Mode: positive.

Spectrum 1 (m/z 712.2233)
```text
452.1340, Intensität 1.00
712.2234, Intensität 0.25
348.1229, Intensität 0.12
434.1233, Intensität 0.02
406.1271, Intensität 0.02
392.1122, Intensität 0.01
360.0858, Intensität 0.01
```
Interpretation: Ranked ion formulas (unconfirmed): C35H38NO15+ (100% of fragment height). Collision energy 27.5.

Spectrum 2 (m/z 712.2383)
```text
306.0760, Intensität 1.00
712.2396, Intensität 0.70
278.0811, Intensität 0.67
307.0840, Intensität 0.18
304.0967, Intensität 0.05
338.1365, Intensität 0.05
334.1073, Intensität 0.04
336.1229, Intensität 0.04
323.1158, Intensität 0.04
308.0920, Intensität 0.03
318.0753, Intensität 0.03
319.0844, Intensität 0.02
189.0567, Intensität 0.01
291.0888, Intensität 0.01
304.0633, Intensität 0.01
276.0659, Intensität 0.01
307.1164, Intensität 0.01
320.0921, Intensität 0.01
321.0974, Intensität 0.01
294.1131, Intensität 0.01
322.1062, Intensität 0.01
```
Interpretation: Tentative composition C39H38NO12+. Estimated probability 0.51. Collision energy 27.5.

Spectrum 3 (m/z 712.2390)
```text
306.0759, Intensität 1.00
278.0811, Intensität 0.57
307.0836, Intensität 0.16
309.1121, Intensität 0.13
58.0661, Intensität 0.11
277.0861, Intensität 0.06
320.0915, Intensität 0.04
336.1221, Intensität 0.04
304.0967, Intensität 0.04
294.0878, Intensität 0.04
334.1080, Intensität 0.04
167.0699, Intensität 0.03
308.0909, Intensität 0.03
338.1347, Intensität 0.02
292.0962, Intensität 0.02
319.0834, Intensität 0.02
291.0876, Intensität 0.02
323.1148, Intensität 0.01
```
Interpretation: Tentative composition C39H38NO12+. Estimated probability 0.51. Collision energy 27.5.

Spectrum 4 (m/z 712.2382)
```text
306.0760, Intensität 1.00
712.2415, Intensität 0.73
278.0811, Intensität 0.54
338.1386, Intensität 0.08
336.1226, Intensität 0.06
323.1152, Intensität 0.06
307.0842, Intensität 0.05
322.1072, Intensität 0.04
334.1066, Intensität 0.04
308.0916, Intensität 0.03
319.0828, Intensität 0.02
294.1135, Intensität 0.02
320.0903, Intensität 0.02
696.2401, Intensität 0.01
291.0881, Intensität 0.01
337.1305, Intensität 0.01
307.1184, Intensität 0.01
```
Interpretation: Tentative composition C39H38NO12+. Estimated probability 0.51. Collision energy 27.5.

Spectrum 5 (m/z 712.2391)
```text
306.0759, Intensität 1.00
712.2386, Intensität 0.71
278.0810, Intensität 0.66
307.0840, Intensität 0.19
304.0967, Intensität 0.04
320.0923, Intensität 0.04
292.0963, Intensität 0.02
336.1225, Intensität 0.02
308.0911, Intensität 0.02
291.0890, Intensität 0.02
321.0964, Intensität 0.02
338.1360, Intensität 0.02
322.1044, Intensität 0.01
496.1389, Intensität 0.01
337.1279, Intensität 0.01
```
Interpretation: Tentative composition C39H38NO12+. Estimated probability 0.51. Collision energy 27.5.

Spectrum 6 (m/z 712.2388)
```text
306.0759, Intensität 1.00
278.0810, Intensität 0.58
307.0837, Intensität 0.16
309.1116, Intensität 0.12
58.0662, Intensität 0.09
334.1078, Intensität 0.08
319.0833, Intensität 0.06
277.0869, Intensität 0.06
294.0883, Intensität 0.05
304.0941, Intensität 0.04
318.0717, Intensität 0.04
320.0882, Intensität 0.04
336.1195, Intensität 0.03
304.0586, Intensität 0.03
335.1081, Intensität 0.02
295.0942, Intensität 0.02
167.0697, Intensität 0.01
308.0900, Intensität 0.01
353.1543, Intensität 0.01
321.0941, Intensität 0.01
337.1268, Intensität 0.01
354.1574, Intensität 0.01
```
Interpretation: Tentative composition C39H38NO12+. Estimated probability 0.51. Collision energy 27.5.

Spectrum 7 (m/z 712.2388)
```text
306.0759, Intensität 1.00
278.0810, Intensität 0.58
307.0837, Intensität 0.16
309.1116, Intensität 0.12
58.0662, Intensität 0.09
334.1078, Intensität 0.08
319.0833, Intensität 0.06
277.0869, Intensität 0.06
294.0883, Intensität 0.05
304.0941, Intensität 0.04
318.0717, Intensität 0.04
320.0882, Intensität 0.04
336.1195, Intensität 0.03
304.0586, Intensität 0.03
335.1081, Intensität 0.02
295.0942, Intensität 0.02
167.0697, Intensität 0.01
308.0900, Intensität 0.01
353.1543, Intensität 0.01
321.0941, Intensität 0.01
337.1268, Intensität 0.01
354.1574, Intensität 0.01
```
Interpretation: Tentative composition C39H38NO12+. Estimated probability 0.51. Collision energy 27.5.

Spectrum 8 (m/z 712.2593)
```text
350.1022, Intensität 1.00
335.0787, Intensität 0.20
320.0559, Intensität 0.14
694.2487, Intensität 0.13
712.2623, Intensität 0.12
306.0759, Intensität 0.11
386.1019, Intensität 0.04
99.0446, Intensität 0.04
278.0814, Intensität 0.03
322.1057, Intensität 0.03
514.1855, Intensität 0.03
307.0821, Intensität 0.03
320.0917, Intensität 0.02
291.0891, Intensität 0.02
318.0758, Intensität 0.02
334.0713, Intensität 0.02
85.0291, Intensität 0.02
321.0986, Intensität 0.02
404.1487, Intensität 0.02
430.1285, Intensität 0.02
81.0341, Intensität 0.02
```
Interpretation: Ranked ion formulas (unconfirmed): C34H41F3NO12+ (100% of fragment height); C36H42NO14+ (100% of fragment height). Neutral losses: H2O to 694.2487. Collision energy 27.5.

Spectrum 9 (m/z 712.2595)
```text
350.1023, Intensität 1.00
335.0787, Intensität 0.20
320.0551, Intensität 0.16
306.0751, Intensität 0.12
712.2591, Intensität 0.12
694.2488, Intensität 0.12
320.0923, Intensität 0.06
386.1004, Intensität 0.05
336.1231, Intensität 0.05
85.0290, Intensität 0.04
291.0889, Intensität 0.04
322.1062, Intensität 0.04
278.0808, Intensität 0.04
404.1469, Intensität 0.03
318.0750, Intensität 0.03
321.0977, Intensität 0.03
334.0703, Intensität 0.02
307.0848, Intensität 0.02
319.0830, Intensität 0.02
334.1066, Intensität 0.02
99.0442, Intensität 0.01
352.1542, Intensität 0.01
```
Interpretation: Ranked ion formulas (unconfirmed): C36H42NO14+ (100% of fragment height). Neutral losses: H2O to 694.2488. Collision energy 27.5.

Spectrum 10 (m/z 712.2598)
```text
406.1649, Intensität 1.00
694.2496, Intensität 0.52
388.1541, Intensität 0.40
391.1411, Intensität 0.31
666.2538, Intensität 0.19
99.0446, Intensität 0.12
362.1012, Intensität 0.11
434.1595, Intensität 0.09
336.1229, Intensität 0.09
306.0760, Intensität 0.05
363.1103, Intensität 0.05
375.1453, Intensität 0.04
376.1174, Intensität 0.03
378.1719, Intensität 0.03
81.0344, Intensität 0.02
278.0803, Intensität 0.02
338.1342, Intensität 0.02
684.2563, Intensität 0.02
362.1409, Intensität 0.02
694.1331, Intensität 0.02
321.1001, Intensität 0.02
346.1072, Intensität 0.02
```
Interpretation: Tentative composition C36H42NO14+. Estimated probability 0.60. Collision energy 27.5.

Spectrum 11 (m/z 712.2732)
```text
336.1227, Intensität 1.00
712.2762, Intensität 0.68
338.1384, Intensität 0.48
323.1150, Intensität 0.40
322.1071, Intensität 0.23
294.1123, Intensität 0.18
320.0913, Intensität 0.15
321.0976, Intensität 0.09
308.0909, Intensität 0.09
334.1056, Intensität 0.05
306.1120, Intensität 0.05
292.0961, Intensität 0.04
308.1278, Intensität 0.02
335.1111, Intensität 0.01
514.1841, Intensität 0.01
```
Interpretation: Ranked ion formulas (unconfirmed): C38H43NNaO11+ (100% of fragment height). Collision energy 27.5.

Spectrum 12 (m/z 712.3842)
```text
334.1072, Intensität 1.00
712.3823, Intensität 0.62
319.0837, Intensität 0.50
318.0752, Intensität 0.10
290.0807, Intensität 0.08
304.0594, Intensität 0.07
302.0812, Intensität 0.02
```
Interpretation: Ranked ion formulas (unconfirmed): C43H54NO8+ (100% of fragment height). Collision energy 27.5.

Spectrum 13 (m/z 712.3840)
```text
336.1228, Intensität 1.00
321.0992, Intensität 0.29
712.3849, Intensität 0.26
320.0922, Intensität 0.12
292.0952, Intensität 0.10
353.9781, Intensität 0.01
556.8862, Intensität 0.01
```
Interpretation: Ranked ion formulas (unconfirmed): C43H54NO8+ (90% of fragment height). Collision energy 27.5.

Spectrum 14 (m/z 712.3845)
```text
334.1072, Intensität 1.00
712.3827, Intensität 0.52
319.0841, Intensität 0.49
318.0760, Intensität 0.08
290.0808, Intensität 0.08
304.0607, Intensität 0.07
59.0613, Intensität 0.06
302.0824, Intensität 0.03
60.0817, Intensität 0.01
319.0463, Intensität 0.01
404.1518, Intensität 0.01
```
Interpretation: Ranked ion formulas (unconfirmed): C43H54NO8+ (86% of fragment height). Collision energy 27.5.

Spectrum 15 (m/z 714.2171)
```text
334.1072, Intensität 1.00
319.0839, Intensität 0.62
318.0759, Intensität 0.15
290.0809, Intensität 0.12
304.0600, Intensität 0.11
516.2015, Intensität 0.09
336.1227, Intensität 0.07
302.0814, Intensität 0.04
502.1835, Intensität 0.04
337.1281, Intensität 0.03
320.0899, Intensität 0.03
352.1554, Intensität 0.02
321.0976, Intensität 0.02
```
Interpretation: Ranked ion formulas (unconfirmed): C38H36NO13+ (100% of fragment height). Collision energy 27.5.

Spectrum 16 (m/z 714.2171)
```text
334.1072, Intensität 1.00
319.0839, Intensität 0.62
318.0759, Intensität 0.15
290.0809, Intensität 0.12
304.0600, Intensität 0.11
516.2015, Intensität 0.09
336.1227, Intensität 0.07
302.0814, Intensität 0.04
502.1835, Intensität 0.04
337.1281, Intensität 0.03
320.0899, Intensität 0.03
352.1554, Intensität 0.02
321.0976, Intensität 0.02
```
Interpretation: Ranked ion formulas (unconfirmed): C38H36NO13+ (100% of fragment height). Collision energy 27.5.

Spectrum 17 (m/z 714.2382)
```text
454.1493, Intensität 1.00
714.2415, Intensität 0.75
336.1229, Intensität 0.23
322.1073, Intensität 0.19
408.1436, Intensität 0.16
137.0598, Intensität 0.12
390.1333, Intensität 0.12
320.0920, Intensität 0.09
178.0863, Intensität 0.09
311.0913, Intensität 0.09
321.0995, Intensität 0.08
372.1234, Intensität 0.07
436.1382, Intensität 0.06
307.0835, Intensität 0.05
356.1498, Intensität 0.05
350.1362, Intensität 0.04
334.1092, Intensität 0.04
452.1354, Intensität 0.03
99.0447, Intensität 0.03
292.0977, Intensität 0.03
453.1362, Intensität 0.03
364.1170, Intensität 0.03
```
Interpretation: Ranked ion formulas (unconfirmed): C35H40NO15+ (94% of fragment height). Neutral losses: C12H20O10 to 390.1333. Collision energy 27.5.

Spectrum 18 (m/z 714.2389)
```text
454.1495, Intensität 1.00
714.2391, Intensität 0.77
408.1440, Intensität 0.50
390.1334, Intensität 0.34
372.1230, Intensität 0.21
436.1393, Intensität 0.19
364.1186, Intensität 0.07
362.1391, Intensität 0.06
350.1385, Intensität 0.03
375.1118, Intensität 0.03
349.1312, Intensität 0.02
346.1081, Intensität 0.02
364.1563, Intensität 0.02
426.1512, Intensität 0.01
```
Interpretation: Ranked ion formulas (unconfirmed): C35H40NO15+ (97% of fragment height). Neutral losses: C12H20O10 to 390.1334. Collision energy 27.5.

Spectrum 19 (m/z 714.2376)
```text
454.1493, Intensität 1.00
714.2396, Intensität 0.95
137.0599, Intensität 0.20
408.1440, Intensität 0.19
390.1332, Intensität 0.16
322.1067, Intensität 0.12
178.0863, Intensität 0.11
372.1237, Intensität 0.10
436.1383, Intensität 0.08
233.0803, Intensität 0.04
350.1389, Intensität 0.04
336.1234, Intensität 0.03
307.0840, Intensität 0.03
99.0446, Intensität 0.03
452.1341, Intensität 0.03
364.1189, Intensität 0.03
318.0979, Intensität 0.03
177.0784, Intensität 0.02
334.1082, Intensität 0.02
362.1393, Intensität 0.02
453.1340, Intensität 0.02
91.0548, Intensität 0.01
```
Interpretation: Ranked ion formulas (unconfirmed): C35H40NO15+ (97% of fragment height). Neutral losses: C12H20O10 to 390.1332. Collision energy 27.5.

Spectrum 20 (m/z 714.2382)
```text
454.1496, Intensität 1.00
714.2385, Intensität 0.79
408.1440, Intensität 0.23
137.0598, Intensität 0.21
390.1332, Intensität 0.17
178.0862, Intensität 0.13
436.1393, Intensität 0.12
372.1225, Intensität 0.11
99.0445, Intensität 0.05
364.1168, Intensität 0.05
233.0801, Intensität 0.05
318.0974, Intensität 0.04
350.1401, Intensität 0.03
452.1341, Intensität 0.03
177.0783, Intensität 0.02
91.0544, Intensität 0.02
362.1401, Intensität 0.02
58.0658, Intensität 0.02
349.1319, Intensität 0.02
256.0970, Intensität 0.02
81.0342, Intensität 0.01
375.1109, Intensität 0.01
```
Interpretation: Ranked ion formulas (unconfirmed): C35H40NO15+ (100% of fragment height). Neutral losses: C12H20O10 to 390.1332. Small ions: 99.0445 C5H7O2+. Collision energy 27.5.

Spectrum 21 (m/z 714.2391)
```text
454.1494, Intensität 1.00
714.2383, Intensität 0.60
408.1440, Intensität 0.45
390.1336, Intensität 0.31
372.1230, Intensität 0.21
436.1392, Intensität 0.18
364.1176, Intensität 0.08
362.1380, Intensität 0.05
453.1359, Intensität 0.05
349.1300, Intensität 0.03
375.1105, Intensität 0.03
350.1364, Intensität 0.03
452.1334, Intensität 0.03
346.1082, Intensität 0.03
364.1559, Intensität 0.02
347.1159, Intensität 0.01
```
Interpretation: Ranked ion formulas (unconfirmed): C35H40NO15+ (96% of fragment height). Neutral losses: C12H20O10 to 390.1336. Collision energy 27.5.

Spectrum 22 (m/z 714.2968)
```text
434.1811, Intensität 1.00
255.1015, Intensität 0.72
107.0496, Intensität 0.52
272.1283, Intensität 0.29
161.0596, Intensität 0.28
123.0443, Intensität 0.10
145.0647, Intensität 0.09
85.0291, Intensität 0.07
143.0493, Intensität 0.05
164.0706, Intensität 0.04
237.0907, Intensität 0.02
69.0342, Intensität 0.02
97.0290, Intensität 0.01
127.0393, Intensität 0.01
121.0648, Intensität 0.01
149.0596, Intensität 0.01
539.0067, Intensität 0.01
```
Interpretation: Tentative composition C33H48NO16+. Estimated probability 0.64. Collision energy 27.5.

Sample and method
Study organism: Coptis chinensis
Mass spectrometer: Q Exactive
Title: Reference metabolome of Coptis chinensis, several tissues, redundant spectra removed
